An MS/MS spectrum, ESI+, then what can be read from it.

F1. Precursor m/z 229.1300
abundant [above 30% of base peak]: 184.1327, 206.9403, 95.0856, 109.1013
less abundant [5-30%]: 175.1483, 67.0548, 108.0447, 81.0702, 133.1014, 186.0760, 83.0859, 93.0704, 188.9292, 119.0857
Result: By mass alone: 133.1014 C10H13+, 119.0857 C9H11+, 109.1013 C8H13+, 108.0447 C6H6NO+, 95.0856 C7H11+, 93.0704 C7H9+, 83.0859 C6H11+, 81.0702 C6H9+, 67.0548 C5H7+. tR 9.0 min.

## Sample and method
Listed for the study as a whole: Bacteria, Fungi
MS platform: Q Exactive Plus
Study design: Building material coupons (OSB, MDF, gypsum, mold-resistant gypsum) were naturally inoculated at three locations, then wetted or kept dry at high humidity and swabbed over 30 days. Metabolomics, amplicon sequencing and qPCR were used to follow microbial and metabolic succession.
Material: building material coupon swab
Setting: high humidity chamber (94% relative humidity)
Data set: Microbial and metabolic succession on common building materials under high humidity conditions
